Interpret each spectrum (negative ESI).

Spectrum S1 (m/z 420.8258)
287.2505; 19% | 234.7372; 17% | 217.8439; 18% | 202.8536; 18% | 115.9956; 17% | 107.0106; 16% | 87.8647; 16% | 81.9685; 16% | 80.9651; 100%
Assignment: Reads as inorganic or metal-containing ion. Estimated probability 0.65.

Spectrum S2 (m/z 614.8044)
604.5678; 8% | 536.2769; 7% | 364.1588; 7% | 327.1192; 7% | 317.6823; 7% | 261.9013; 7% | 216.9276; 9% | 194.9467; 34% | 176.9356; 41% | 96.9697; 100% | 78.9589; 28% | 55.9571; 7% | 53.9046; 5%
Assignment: Reads as inorganic or metal-containing ion. Estimated probability 0.80.

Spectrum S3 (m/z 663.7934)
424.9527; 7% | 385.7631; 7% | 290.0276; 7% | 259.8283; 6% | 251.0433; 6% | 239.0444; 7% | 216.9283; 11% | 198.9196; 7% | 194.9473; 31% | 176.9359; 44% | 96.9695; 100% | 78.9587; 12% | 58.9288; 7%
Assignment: Reads as inorganic or metal-containing ion. Estimated probability 0.80.

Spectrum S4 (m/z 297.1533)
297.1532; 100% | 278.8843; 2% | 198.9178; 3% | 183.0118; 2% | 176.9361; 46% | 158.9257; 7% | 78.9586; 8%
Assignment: Reads as inorganic or metal-containing ion. Estimated probability 0.80.

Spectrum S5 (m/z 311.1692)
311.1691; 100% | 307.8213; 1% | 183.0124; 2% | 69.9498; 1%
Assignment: Best ion formula, uncertain: C17H27O3S-. Estimated probability 0.64.
Assigned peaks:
  183.0124 C8H7O3S-
  311.1691 C17H27O3S- (precursor)
Possible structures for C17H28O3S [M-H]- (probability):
  C11-LAS, CCCCCCC(CCCC)c1ccc(S(=O)(=O)O)cc1 (0.24)
  4-undecan-3-ylbenzenesulfonic acid, CCCCCCCCC(CC)c1ccc(S(=O)(=O)O)cc1 (0.07)
  4-undecylbenzenesulfonic acid, CCCCCCCCCCCc1ccc(S(=O)(=O)O)cc1 (0.05)
  not listed (0.64)

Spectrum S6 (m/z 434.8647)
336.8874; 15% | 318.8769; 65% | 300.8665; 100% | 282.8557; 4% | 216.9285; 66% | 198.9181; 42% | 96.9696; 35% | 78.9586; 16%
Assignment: Reads as inorganic or metal-containing ion. Estimated probability 0.80.

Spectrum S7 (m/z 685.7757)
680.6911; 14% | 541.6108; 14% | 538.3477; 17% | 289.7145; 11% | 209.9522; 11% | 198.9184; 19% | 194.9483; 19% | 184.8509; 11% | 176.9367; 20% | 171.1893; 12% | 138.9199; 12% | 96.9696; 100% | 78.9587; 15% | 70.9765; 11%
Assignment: Reads as inorganic or metal-containing ion. Estimated probability 0.80.

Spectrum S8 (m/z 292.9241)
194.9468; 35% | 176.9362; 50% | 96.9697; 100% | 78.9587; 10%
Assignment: Reads as inorganic or metal-containing ion. Estimated probability 0.80.

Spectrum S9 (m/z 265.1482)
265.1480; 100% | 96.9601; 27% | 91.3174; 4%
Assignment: Likely formula C12H26O4S ([M-H]-, ion C12H25O4S-). This scan alone may not settle the call. Estimated probability 0.73.
Assigned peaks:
  96.9601 HO4S-
  265.1480 C12H25O4S- (precursor)
Possible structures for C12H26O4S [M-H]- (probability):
  Dodecyl sulfate, CCCCCCCCCCCCOS(=O)(=O)O (0.23)
  not listed (0.77)

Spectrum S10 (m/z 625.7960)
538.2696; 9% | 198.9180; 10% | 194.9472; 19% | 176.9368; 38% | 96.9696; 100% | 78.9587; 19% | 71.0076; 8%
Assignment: Reads as inorganic or metal-containing ion. Estimated probability 0.80.

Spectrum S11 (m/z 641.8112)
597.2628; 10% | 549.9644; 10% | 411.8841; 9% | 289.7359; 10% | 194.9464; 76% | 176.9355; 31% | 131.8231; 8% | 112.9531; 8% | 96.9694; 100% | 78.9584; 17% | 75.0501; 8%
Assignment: Reads as inorganic or metal-containing ion. Estimated probability 0.80.

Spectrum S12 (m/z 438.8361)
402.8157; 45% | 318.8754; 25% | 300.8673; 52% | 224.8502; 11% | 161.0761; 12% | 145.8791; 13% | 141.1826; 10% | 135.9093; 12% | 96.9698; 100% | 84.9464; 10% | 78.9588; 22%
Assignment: Reads as inorganic or metal-containing ion. Estimated probability 0.80.

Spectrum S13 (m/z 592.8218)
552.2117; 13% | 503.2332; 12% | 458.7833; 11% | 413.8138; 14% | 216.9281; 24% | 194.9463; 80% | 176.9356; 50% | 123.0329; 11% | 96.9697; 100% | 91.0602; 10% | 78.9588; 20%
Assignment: Reads as inorganic or metal-containing ion. Estimated probability 0.80.

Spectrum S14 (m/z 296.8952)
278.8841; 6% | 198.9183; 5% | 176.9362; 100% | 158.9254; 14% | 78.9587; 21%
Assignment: Reads as inorganic or metal-containing ion. Estimated probability 0.80.

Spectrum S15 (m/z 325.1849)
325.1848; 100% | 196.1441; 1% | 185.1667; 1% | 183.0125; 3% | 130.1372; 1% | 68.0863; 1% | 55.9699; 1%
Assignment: Best ion formula, uncertain: C18H29O3S-. Estimated probability 0.62.
Assigned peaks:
  183.0125 C8H7O3S-
  325.1848 C18H29O3S- (precursor)
Possible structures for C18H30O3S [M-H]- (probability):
  Dodecylbenzenesulfonic acid, CCCCCCCCCCCCc1ccc(S(=O)(=O)O)cc1 (0.29)
  2-dodecylbenzenesulfonic acid, CCCCCCCCCCCCc1ccccc1S(=O)(=O)O (0.04)
  4-dodecan-3-ylbenzenesulfonic acid, CCCCCCCCCC(CC)c1ccc(S(=O)(=O)O)cc1 (0.03)
  not listed (0.64)

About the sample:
Source: Homo sapiens
MS platform: Thermo Q Exactive Orbitrap
Preparation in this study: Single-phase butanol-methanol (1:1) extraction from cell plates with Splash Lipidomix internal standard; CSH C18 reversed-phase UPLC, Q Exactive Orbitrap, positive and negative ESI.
Extract: butanol-methanol (1:1)
Strain: LNCaP AI
Material: LNCaP AI cells
Method: negative polarity, reversed-phase C18
Run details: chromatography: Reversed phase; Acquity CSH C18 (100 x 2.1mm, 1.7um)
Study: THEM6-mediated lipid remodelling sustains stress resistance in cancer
